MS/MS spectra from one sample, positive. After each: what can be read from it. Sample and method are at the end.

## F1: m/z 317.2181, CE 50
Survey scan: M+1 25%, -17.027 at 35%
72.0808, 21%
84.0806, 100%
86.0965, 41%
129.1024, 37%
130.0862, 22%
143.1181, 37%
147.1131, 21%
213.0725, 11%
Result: [M+H]+ of C14H28N4O4; a weak lead is glycylisoleucyllysine, CCC(C)C(NC(=O)CN)C(=O)NC(CCCCN)C(=O)O or something close to it. Class: Polypeptides. Eluted at 11.4 min.
Peak assignments: 72.0808 = C4H10N+; 84.0806 = C5H10N+; 86.0965 = C5H12N+; 129.1024 = C6H13N2O+; 130.0862 = C6H12NO2+; 143.1181 = C7H15N2O+; 147.1131 = C6H15N2O2+
Chance of each structure for C14H28N4O4 [M+H]+: glycylisoleucyllysine, CCC(C)C(NC(=O)CN)C(=O)NC(CCCCN)C(=O)O: 0.09; glycylleucyllysine, CC(C)CC(NC(=O)CN)C(=O)NC(CCCCN)C(=O)O: 0.04; none of these: 0.87

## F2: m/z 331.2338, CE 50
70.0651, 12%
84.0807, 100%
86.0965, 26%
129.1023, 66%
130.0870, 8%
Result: [M+H]+ of C15H30N4O4; a weak lead is Lys-Leu-Ala, CC(C)CC(NC(=O)C(N)CCCCN)C(=O)NC(C)C(=O)O or something close to it. Eluted at 11.4 min.
Peak assignments: 70.0651 = C4H8N+; 84.0807 = C5H10N+; 86.0965 = C5H12N+; 129.1023 = C6H13N2O+; 130.0870 = C6H12NO2+
Chance of each structure for C15H30N4O4 [M+H]+: Lys-Ile-Ala, CCC(C)C(NC(=O)C(N)CCCCN)C(=O)NC(C)C(=O)O: 0.18; Lys-Leu-Ala, CC(C)CC(NC(=O)C(N)CCCCN)C(=O)NC(C)C(=O)O: 0.04; none of these: 0.78

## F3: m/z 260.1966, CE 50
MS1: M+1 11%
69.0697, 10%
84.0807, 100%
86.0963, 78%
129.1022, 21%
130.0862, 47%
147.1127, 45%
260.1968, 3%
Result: [M+H]+ of C12H25N3O3; a weak lead is H-Lys-Leu-OH, CC(C)CC(NC(=O)C(N)CCCCN)C(=O)O or something close to it. Class: Carboxylic acids and derivatives. Eluted at 11.4 min.
Peak assignments: 69.0697 = C5H9+; 84.0807 = C5H10N+; 86.0963 = C5H12N+; 129.1022 = C6H13N2O+; 130.0862 = C6H12NO2+; 147.1127 = C6H15N2O2+; 260.1968 = C12H26N3O3+ (precursor)
Chance of each structure for C12H25N3O3 [M+H]+: H-Lys-Leu-OH, CC(C)CC(NC(=O)C(N)CCCCN)C(=O)O: 0.55; Lysyl-Isoleucine, CCC(C)C(NC(=O)C(N)CCCCN)C(=O)O: 0.04; none of these: 0.41

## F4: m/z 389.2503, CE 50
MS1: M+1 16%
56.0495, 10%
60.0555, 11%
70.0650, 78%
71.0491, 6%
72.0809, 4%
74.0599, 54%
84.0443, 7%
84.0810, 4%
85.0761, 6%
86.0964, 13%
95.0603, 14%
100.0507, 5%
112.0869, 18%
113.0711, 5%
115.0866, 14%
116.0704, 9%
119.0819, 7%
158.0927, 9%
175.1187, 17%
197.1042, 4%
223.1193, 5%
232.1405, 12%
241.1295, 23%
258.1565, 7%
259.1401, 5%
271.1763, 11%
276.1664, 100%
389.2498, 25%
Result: [M+H]+ of C16H32N6O5; a weak lead is threonylisoleucylarginine, CCC(C)C(NC(=O)C(N)C(C)O)C(=O)NC(CCCN=C(N)N)C(=O)O or something close to it. Class: Polypeptides. Eluted at 11.4 min.
Peak assignments: 56.0495 = C3H6N+; 70.0650 = C4H8N+; 71.0491 = C4H7O+; 74.0599 = C3H8NO+; 84.0443 = C4H6NO+; 85.0761 = C4H9N2+; 86.0964 = C5H12N+; 95.0603 = C5H7N2+; 100.0507 = C3H6N3O+; 112.0869 = C5H10N3+; 113.0711 = C5H9N2O+; 115.0866 = C5H11N2O+; 116.0704 = C5H10NO2+; 119.0819 = C4H11N2O2+; 158.0927 = C6H12N3O2+; 175.1187 = C6H15N4O2+; 232.1405 = C8H18N5O3+; 241.1295 = C10H17N4O3+; 258.1565 = C10H20N5O3+; 259.1401 = C10H19N4O4+; 271.1763 = C12H23N4O3+; 276.1664 = C10H22N5O4+; 389.2498 = C16H33N6O5+ (precursor)

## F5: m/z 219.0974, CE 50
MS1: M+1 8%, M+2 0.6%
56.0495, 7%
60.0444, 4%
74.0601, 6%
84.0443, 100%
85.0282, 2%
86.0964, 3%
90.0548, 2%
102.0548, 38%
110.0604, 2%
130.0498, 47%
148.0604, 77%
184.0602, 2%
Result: [M+H]+ of C8H14N2O5; probably Alanine glutamate, CC(N)C(=O)NC(CCC(=O)O)C(=O)O or a near isomer. Class: Carboxylic acids and derivatives. Eluted at 11.4 min.
Peak assignments: 56.0495 = C3H6N+; 60.0444 = C2H6NO+; 74.0601 = C3H8NO+; 84.0443 = C4H6NO+; 102.0548 = C4H8NO2+; 130.0498 = C5H8NO3+; 148.0604 = C5H10NO4+
Chance of each structure for C8H14N2O5 [M+H]+: Alanine glutamate, CC(N)C(=O)NC(CCC(=O)O)C(=O)O: 0.82; none of these: 0.18

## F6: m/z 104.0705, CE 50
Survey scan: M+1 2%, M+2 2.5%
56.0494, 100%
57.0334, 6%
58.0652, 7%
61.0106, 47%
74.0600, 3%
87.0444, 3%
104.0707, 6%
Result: Ion C4H10NO2+, likely [M+H]+ of C4H9NO2; structure open. Eluted at 11.4 min.
Peak assignments: 56.0494 = C3H6N+; 57.0334 = C3H5O+; 58.0652 = C3H8N+; 104.0707 = C4H10NO2+ (precursor)
Chance of each structure for C4H9NO2 [M+H]+: (3-aminooxetan-3-yl)methanol, NC1(CO)COC1: 0.11; none of these: 0.89

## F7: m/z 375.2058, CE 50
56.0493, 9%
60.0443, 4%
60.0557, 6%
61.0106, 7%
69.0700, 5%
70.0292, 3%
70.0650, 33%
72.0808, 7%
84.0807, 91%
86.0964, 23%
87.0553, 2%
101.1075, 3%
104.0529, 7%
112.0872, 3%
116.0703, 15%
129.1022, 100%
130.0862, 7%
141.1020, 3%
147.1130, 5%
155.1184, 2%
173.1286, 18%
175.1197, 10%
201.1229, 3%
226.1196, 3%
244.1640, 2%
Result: Ion C16H31N4O4S+, likely [M+H]+ of C16H30N4O4S; structure open. Class: Carboxylic acids and derivatives. This scan alone may not settle the call. The spectrum may be mixed. Eluted at 11.4 min.
Peak assignments: 56.0493 = C3H6N+; 61.0106 = C2H5S+; 69.0700 = C5H9+; 70.0650 = C4H8N+; 72.0808 = C4H10N+; 84.0807 = C5H10N+; 86.0964 = C5H12N+; 104.0529 = C4H10NS+; 116.0703 = C5H10NO2+; 129.1022 = C6H13N2O+; 130.0862 = C6H12NO2+; 147.1130 = C6H15N2O2+; 173.1286 = C8H17N2O2+; 175.1197 = C6H15N4O2+
Chance of each structure for C16H30N4O4S [M+H]+: Met-Lys-Pro, CSCCC(N)C(=O)NC(CCCCN)C(=O)N1CCCC1C(=O)O: 0.39; none of these: 0.61

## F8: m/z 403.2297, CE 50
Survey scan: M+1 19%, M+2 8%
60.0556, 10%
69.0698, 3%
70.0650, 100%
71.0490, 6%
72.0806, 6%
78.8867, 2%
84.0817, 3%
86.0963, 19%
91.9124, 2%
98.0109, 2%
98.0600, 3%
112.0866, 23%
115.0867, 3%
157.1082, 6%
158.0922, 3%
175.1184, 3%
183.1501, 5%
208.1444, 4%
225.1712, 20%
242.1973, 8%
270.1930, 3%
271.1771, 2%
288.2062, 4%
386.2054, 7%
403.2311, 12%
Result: [M+H]+ of C16H30N6O6; a weak lead is Arg-Ile-Asp, CCC(C)C(NC(=O)C(N)CCCN=C(N)N)C(=O)NC(CC(=O)O)C(=O)O or something close to it. Class: Polypeptides. Eluted at 11.4 min.
Peak assignments: 70.0650 = C4H8N+; 71.0490 = C4H7O+; 72.0806 = C4H10N+; 86.0963 = C5H12N+; 112.0866 = C5H10N3+; 157.1082 = C6H13N4O+; 225.1712 = C11H21N4O+; 242.1973 = C11H24N5O+; 403.2311 = C16H31N6O6+ (precursor)
Chance of each structure for C16H30N6O6 [M+H]+: Arg-Ile-Asp, CCC(C)C(NC(=O)C(N)CCCN=C(N)N)C(=O)NC(CC(=O)O)C(=O)O: 0.27; Arg-Leu-Asp, CC(C)CC(NC(=O)C(N)CCCN=C(N)N)C(=O)NC(CC(=O)O)C(=O)O: 0.06; none of these: 0.67

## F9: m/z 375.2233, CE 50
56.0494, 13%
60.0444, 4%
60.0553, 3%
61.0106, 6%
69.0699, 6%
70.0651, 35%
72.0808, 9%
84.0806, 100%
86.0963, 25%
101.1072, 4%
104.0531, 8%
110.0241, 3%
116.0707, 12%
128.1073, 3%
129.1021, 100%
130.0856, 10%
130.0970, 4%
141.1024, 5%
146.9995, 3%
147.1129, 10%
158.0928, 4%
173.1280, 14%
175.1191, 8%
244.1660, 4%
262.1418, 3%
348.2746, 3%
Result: Ion C16H31N4O6+, likely [M+H]+ of C16H30N4O6; structure open. The spectrum may be mixed. Eluted at 11.4 min.
Peak assignments: 56.0494 = C3H6N+; 69.0699 = C5H9+; 70.0651 = C4H8N+; 72.0808 = C4H10N+; 84.0806 = C5H10N+; 86.0963 = C5H12N+; 116.0707 = C5H10NO2+; 129.1021 = C6H13N2O+; 130.0856 = C6H12NO2+; 141.1024 = C7H13N2O+; 147.1129 = C6H15N2O2+; 158.0928 = C6H12N3O2+; 173.1280 = C8H17N2O2+; 175.1191 = C6H15N4O2+
Chance of each structure for C16H30N4O6 [M+H]+: isoleucylaspartyllysine, CCC(C)C(N)C(=O)NC(CC(=O)O)C(=O)NC(CCCCN)C(=O)O: 0.24; leucylaspartyllysine, CC(C)CC(N)C(=O)NC(CC(=O)O)C(=O)NC(CCCCN)C(=O)O: 0.07; none of these: 0.69

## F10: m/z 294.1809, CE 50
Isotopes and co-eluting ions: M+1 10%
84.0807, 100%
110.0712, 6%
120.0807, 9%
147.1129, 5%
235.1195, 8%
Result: Best ion formula, uncertain: C15H24N3O3+. This scan alone may not settle the call. Eluted at 11.4 min.
Peak assignments: 84.0807 = C5H10N+; 110.0712 = C5H8N3+; 120.0807 = C8H10N+; 147.1129 = C6H15N2O2+
Chance of each structure for C15H23N3O3 [M+H]+: Lysylphenylalanine, NCCCCC(N)C(=O)NC(Cc1ccccc1)C(=O)O: 0.30; phenylalanyllysine, NCCCCC(NC(=O)C(N)Cc1ccccc1)C(=O)O: 0.03; none of these: 0.67

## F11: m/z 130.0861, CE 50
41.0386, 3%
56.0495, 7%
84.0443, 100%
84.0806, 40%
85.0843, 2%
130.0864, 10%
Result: Tentatively Pipecolic acid, O=C(O)C1CCCCN1 (C6H11NO2, [M+H]+). Class: Carboxylic acids and derivatives. The spectrum may be mixed. Eluted at 11.4 min.
Peak assignments: 56.0495 = C3H6N+; 84.0443 = C4H6NO+; 84.0806 = C5H10N+; 130.0864 = C6H12NO2+ (precursor)
Chance of each structure for C6H11NO2 [M+H]+: Pipecolic acid, O=C(O)C1CCCCN1: 0.69; none of these: 0.31

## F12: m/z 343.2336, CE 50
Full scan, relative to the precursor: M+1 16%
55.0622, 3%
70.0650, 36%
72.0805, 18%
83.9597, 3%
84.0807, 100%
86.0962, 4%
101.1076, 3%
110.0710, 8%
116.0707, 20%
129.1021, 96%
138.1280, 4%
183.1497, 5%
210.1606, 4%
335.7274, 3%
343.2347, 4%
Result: [M+H]+ of C16H30N4O4; a weak lead is Lys-Val-Pro, CC(C)C(NC(=O)C(N)CCCCN)C(=O)N1CCCC1C(=O)O or something close to it. Class: Carboxylic acids and derivatives. Eluted at 11.4 min.
Peak assignments: 70.0650 = C4H8N+; 72.0805 = C4H10N+; 84.0807 = C5H10N+; 86.0962 = C5H12N+; 110.0710 = C5H8N3+; 116.0707 = C5H10NO2+; 129.1021 = C6H13N2O+; 138.1280 = C9H16N+; 183.1497 = C10H19N2O+; 210.1606 = C11H20N3O+; 343.2347 = C16H31N4O4+ (precursor)
Chance of each structure for C16H30N4O4 [M+H]+: Lys-Val-Pro, CC(C)C(NC(=O)C(N)CCCCN)C(=O)N1CCCC1C(=O)O: 0.38; Val-Lys-Pro, CC(C)C(N)C(=O)NC(CCCCN)C(=O)N1CCCC1C(=O)O: 0.03; none of these: 0.59

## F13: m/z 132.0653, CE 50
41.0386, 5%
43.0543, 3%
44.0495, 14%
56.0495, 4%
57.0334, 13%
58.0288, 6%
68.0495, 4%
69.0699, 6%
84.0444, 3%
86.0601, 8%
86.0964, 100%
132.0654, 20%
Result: The ion is C5H10NO3+. Some main peaks are unassigned, so the spectrum may be mixed. The spectrum may be mixed. Eluted at 11.4 min.

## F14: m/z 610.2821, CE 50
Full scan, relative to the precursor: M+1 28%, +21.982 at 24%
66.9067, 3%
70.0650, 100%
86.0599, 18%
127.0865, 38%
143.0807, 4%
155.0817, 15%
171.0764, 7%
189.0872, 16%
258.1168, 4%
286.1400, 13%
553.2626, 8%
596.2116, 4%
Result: [M+H]+ of C26H39N7O10; a weak lead is NCC(=O)N1CCCC1C(=O)N1CC(O)CC1C(=O)NCC(=O)N1CCCC1C(=O)N1CC(O)CC1C(=O)NCC(=O)O or something close to it. Class: Carboxylic acids and derivatives. Eluted at 11.4 min.
Peak assignments: 70.0650 = C4H8N+; 86.0599 = C4H8NO+; 127.0865 = C6H11N2O+; 155.0817 = C7H11N2O2+; 171.0764 = C7H11N2O3+
Chance of each structure for C26H39N7O10 [M+H]+: NCC(=O)N1CCCC1C(=O)N1CC(O)CC1C(=O)NCC(=O)N1CCCC1C(=O)N1CC(O)CC1C(=O)NCC(=O)O: 0.56; none of these: 0.44

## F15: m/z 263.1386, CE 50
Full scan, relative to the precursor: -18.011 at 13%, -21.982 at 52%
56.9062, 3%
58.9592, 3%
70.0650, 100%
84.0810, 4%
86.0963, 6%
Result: Ion C14H19N2O3+, likely [M+H]+ of C14H18N2O3; structure open. Eluted at 11.4 min.
Peak assignments: 70.0650 = C4H8N+; 86.0963 = C5H12N+

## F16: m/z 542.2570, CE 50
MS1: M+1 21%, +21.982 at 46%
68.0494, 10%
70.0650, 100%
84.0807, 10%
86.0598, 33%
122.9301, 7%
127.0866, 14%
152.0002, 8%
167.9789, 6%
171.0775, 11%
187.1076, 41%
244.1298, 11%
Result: Best ion formula, uncertain: C22H36N7O9+. Eluted at 11.4 min.
Peak assignments: 68.0494 = C4H6N+; 70.0650 = C4H8N+; 84.0807 = C5H10N+; 86.0598 = C4H8NO+; 127.0866 = C6H11N2O+; 187.1076 = C8H15N2O3+

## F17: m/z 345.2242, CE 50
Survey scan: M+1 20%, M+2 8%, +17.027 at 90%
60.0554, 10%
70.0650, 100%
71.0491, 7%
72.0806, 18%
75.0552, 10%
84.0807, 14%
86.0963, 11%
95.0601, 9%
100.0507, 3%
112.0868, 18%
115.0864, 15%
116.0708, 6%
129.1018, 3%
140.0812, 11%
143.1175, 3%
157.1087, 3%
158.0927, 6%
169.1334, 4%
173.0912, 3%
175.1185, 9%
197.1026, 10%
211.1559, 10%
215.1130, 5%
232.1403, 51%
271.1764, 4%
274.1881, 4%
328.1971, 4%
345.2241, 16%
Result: [M+H]+ of C14H28N6O4; a weak lead is Gly-Arg-Ile, CCC(C)C(NC(=O)C(CCCN=C(N)N)NC(=O)CN)C(=O)O or something close to it. Class: Polypeptides. Eluted at 11.4 min.
Peak assignments: 70.0650 = C4H8N+; 71.0491 = C4H7O+; 72.0806 = C4H10N+; 75.0552 = C2H7N2O+; 84.0807 = C5H10N+; 86.0963 = C5H12N+; 95.0601 = C5H7N2+; 112.0868 = C5H10N3+; 115.0864 = C5H11N2O+; 116.0708 = C5H10NO2+; 140.0812 = C6H10N3O+; 158.0927 = C6H12N3O2+; 175.1185 = C6H15N4O2+; 197.1026 = C8H13N4O2+; 211.1559 = C10H19N4O+; 215.1130 = C8H15N4O3+; 232.1403 = C8H18N5O3+; 271.1764 = C12H23N4O3+; 345.2241 = C14H29N6O4+ (precursor)

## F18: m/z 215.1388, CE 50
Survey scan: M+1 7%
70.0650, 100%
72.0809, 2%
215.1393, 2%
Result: [M+H]+ of C10H18N2O3; probably H-Pro-Val-OH, CC(C)C(NC(=O)C1CCCN1)C(=O)O or a near isomer. Class: Carboxylic acids and derivatives. Eluted at 11.4 min.
Peak assignments: 70.0650 = C4H8N+; 215.1393 = C10H19N2O3+ (precursor)
Chance of each structure for C10H18N2O3 [M+H]+: H-Pro-Val-OH, CC(C)C(NC(=O)C1CCCN1)C(=O)O: 0.78; none of these: 0.22

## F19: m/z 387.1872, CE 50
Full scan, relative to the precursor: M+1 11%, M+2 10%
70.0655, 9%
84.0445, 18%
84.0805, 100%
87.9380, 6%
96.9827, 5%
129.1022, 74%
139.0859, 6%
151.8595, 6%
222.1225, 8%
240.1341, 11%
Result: Ion C16H27N4O7+, likely [M+H-H2O]+ of C16H28N4O8; structure open. Eluted at 11.4 min.
Peak assignments: 70.0655 = C4H8N+; 84.0445 = C4H6NO+; 84.0805 = C5H10N+; 129.1022 = C6H13N2O+; 139.0859 = C7H11N2O+; 240.1341 = C11H18N3O3+
Chance of each structure: NCCCCC(NC(=O)C1CCC(=O)N1)C(=O)NC(CCC(=O)O)C(=O)O as [M+H]+ (in silico): 0.07; PyroGlu-Glu-Lys, NCCCCC(NC(=O)C(CCC(=O)O)NC(=O)C1CCC(=O)N1)C(=O)O as [M+H]+: 0.04; Glu-Lys-Glu, NCCCCC(NC(=O)C(N)CCC(=O)O)C(=O)NC(CCC(=O)O)C(=O)O as [M+H-H2O]+: 0.03; none of these: 0.86

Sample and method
Organism: Escherichia coli
Mass spectrometer: Thermo Orbitrap Exploris 240
Dose: 4x MIC
Strain: clinical isolate
Time: 4 h
Material: culture supernatant
Study: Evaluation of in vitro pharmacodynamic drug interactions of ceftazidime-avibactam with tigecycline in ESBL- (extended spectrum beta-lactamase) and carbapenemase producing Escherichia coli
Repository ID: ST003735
